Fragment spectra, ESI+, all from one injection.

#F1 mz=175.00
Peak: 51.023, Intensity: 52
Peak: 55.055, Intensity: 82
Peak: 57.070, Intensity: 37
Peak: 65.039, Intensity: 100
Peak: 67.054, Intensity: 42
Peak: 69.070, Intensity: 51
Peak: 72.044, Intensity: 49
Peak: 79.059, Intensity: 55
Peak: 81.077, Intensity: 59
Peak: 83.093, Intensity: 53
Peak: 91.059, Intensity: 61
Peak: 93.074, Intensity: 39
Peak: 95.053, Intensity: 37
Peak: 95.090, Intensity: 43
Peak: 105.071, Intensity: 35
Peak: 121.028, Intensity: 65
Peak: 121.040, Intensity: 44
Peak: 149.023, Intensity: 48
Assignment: Reads as inorganic or metal-containing ion. A better scan would help confirm this. Elutes at 234 s.

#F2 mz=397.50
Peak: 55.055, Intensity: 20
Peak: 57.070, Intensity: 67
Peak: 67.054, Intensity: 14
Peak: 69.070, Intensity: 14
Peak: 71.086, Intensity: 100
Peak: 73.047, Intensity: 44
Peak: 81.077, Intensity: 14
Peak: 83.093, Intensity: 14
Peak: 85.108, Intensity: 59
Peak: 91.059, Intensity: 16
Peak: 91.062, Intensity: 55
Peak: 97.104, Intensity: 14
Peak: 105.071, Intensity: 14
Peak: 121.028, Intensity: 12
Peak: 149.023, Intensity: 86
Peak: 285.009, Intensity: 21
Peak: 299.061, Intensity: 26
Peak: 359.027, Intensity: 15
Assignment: Reads as inorganic or metal-containing ion. A better scan would help confirm this. Elutes at 235 s.

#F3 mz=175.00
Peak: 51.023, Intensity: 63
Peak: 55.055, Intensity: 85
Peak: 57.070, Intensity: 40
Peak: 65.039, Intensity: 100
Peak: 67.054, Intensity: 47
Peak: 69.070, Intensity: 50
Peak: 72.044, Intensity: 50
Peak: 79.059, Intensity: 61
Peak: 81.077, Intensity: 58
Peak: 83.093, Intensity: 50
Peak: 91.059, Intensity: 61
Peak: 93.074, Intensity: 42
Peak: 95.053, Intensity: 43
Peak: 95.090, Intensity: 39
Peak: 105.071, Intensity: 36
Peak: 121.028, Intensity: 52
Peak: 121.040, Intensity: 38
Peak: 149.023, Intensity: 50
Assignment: Reads as inorganic or metal-containing ion. A better scan would help confirm this. Elutes at 235 s.

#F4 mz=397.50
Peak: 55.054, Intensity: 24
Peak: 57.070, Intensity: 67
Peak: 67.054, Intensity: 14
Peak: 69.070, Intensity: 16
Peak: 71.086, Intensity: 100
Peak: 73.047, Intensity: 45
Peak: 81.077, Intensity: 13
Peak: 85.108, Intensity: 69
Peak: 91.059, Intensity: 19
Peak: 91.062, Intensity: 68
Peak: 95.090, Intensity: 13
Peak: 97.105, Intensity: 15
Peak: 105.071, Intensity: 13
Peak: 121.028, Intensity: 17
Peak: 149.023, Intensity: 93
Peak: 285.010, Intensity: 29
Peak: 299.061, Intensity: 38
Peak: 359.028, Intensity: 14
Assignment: Reads as inorganic or metal-containing ion. A better scan would help confirm this. Elutes at 235 s.

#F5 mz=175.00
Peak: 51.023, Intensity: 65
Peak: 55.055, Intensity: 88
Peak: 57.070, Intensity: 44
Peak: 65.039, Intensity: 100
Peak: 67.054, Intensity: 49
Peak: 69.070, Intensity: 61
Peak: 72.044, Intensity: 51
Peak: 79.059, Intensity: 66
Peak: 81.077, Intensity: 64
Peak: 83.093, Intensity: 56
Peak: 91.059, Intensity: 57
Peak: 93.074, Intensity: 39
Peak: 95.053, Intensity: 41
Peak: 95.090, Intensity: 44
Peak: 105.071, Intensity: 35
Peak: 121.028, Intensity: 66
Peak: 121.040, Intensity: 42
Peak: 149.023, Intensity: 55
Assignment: Reads as inorganic or metal-containing ion. A better scan would help confirm this. Elutes at 236 s.

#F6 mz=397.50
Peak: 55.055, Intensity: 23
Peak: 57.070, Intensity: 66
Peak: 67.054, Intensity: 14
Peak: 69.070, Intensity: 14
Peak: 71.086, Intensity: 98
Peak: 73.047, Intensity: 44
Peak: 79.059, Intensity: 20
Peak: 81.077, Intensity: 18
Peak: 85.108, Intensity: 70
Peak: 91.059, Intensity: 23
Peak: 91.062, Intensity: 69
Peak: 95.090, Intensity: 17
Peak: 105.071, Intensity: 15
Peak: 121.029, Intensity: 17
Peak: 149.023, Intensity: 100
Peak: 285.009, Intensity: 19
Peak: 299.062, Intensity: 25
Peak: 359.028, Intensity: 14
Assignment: Reads as inorganic or metal-containing ion. A better scan would help confirm this. Elutes at 236 s.

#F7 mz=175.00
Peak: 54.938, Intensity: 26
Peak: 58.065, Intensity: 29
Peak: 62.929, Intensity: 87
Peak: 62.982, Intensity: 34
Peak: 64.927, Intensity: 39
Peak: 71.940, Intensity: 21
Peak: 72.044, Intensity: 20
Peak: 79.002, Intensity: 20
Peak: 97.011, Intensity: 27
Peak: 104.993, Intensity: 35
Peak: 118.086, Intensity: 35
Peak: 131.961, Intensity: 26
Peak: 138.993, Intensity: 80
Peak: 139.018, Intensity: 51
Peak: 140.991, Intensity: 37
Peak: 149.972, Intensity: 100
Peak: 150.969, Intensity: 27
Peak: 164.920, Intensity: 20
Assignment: Reads as inorganic or metal-containing ion. A better scan would help confirm this. Elutes at 236 s.

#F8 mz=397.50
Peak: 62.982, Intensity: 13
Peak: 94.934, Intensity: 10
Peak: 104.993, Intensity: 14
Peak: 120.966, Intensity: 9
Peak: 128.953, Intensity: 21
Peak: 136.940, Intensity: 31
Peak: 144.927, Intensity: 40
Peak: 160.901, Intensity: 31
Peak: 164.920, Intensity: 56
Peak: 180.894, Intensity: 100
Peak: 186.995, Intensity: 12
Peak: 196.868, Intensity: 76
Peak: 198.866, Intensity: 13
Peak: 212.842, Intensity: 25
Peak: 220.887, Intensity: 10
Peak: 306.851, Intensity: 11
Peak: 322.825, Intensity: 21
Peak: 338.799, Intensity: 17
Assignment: Reads as inorganic or metal-containing ion. Elutes at 237 s.

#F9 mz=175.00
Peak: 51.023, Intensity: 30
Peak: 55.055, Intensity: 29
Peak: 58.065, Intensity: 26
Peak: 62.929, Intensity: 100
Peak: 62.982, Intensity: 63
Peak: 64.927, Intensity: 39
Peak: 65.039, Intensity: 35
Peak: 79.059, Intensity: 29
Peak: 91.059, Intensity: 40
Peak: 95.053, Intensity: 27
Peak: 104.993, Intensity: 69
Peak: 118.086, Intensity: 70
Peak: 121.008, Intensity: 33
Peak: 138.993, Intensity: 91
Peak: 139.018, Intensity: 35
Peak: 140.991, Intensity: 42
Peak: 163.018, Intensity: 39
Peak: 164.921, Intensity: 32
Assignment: Reads as inorganic or metal-containing ion. A better scan would help confirm this. Elutes at 237 s.

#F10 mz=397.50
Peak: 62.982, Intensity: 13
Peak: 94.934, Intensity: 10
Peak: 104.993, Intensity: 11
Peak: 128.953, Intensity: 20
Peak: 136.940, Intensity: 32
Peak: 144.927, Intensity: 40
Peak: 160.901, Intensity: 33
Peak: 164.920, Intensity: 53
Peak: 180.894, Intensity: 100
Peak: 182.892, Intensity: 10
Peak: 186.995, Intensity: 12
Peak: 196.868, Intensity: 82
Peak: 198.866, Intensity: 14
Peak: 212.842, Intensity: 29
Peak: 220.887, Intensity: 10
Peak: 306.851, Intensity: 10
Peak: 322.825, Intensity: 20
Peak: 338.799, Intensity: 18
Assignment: Reads as inorganic or metal-containing ion. Elutes at 237 s.

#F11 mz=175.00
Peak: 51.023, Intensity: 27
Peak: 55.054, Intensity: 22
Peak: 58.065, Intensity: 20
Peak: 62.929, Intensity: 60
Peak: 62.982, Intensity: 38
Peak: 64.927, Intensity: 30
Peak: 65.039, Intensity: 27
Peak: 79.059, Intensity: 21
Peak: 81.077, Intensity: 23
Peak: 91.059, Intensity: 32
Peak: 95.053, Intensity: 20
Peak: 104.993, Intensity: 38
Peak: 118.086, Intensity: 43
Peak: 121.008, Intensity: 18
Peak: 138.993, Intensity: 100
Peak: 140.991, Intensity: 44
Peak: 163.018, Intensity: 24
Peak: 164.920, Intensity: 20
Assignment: Reads as inorganic or metal-containing ion. A better scan would help confirm this. Elutes at 238 s.

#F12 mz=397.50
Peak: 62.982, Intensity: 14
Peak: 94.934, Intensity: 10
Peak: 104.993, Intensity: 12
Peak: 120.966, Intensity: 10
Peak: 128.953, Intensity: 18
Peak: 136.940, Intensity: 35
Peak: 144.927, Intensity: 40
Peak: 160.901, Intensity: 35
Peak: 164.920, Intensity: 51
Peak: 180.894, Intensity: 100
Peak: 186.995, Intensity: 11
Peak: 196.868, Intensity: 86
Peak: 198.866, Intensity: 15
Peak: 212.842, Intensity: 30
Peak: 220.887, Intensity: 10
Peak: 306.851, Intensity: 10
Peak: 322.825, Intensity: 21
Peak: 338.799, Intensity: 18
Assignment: Reads as inorganic or metal-containing ion. Elutes at 238 s.

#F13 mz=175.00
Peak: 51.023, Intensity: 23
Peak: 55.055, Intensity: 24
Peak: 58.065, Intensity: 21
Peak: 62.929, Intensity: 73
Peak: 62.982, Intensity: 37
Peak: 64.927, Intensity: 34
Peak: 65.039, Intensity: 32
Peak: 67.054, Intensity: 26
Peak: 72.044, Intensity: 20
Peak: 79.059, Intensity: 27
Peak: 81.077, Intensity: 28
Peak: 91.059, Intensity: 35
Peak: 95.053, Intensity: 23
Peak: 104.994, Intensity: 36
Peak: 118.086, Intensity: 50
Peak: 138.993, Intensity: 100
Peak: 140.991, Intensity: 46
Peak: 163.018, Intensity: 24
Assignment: Reads as inorganic or metal-containing ion. A better scan would help confirm this. Elutes at 238 s.

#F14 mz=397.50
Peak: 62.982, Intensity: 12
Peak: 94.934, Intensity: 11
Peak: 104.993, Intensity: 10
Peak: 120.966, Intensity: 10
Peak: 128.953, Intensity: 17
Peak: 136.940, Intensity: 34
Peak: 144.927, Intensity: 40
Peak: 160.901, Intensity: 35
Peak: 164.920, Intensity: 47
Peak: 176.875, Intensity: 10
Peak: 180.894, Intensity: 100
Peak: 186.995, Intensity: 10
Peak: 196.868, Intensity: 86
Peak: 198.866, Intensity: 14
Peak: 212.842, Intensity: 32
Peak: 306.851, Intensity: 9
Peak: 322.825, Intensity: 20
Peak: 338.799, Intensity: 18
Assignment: Reads as inorganic or metal-containing ion. Elutes at 238 s.

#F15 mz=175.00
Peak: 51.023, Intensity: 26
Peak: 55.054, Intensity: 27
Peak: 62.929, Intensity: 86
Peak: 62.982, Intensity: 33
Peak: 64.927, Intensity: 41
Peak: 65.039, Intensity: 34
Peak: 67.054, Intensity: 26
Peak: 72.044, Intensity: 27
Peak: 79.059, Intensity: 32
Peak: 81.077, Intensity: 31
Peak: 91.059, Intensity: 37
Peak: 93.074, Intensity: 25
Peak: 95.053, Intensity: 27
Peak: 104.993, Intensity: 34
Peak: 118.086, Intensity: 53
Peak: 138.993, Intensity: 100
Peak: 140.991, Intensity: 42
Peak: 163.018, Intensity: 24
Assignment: Reads as inorganic or metal-containing ion. A better scan would help confirm this. Elutes at 239 s.

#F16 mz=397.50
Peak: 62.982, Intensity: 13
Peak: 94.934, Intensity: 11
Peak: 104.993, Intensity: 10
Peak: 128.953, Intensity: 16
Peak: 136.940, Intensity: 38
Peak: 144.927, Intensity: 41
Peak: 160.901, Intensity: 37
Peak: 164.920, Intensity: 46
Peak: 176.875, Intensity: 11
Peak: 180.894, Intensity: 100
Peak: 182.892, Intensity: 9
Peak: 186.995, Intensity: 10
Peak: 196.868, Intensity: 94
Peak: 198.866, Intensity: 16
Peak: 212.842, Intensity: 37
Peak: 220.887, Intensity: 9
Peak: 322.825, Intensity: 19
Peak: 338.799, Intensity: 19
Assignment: Reads as inorganic or metal-containing ion. Elutes at 239 s.

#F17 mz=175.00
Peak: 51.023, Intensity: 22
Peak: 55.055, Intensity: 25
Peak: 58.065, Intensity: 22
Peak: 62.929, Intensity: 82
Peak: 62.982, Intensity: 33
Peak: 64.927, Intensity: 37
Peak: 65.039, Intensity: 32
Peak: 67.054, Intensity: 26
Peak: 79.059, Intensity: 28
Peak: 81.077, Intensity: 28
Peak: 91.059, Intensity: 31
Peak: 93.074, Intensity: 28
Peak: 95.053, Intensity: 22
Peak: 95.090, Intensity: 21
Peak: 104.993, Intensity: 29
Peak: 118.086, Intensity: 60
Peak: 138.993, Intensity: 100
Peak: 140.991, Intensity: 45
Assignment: Reads as inorganic or metal-containing ion. A better scan would help confirm this. Elutes at 239 s.

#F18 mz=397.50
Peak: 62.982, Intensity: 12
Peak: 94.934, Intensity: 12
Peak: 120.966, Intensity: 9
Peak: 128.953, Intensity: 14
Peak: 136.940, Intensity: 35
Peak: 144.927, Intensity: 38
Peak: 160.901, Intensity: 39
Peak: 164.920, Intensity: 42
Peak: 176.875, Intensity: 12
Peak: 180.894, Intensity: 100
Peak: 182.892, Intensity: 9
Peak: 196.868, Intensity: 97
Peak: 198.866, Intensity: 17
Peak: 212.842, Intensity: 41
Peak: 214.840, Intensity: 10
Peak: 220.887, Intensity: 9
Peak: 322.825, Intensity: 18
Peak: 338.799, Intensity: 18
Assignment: Reads as inorganic or metal-containing ion. Elutes at 240 s.

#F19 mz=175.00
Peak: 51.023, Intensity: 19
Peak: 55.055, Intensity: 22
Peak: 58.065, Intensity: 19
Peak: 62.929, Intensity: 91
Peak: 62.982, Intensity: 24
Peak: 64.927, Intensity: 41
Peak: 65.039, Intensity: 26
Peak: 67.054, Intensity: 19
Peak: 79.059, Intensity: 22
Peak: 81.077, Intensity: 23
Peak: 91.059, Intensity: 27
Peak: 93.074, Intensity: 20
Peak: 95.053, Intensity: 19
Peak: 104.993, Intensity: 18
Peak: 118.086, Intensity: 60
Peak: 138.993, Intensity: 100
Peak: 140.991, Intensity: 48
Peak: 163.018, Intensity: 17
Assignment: Reads as inorganic or metal-containing ion. A better scan would help confirm this. Elutes at 240 s.

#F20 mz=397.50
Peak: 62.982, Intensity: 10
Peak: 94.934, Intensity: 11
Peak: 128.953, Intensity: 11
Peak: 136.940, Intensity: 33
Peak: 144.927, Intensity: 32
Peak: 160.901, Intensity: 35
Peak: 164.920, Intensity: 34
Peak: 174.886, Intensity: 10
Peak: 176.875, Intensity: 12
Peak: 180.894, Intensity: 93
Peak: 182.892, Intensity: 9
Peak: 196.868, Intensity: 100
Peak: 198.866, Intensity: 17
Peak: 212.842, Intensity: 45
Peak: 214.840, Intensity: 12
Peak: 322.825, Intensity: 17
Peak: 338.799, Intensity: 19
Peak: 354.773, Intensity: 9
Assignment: Reads as inorganic or metal-containing ion. Elutes at 240 s.

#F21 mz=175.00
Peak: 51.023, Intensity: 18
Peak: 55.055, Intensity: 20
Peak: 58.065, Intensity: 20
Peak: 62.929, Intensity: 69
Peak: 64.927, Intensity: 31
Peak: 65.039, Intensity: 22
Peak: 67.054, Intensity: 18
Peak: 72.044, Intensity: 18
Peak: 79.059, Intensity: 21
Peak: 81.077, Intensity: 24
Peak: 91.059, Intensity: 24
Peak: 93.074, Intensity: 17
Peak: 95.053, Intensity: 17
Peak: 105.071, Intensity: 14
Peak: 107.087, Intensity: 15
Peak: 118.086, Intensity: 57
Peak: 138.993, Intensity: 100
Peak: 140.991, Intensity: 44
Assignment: Reads as inorganic or metal-containing ion. A better scan would help confirm this. Elutes at 241 s.

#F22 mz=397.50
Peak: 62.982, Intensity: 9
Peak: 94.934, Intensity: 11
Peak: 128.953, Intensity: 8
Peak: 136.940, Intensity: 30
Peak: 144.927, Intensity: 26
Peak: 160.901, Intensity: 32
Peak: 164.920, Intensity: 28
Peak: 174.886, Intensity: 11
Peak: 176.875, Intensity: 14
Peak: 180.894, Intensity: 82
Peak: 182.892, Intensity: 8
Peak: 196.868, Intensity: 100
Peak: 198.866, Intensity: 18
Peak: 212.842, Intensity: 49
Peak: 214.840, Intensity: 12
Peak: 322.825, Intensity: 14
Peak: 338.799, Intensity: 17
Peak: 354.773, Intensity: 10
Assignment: Reads as inorganic or metal-containing ion. Elutes at 241 s.

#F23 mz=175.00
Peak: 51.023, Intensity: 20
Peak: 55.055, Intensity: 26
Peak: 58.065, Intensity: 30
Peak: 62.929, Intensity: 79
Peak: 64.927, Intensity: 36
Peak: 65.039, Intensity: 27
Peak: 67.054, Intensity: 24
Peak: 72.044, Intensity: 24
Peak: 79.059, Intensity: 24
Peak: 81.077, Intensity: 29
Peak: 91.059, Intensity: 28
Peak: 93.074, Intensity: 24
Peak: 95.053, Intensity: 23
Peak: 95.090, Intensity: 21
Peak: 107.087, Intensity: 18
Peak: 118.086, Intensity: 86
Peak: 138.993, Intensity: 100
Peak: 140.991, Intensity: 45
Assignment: Reads as inorganic or metal-containing ion. A better scan would help confirm this. Elutes at 241 s.

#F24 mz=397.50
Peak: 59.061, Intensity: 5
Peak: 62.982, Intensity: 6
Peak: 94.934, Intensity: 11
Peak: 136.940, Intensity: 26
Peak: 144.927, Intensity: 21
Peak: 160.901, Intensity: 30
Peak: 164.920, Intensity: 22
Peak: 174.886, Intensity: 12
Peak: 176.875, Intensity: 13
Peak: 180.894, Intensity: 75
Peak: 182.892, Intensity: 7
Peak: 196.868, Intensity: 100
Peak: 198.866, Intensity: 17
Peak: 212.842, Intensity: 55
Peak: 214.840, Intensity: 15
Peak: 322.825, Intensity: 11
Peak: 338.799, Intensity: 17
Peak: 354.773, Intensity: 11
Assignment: Reads as inorganic or metal-containing ion. Elutes at 242 s.

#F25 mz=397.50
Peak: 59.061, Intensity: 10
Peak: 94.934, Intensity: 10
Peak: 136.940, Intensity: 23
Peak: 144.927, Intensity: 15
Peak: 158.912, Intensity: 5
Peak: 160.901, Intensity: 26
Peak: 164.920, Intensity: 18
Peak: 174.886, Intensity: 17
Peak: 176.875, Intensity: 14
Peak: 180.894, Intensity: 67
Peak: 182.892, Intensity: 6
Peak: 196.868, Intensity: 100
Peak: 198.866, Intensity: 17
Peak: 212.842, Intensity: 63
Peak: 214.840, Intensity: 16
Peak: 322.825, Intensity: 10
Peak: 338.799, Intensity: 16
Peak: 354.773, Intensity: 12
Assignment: Reads as inorganic or metal-containing ion. Elutes at 242 s.

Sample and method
Organism listed for the study: Air samples (PM2.5)
MS platform: Q Exactive HF-X
Material: PM2.5 air particulate
Extract: water (water-soluble organic compounds)
Title: MCOH LC-Orbitrap HRMS ESI+ WSOC Dataset
Keywords: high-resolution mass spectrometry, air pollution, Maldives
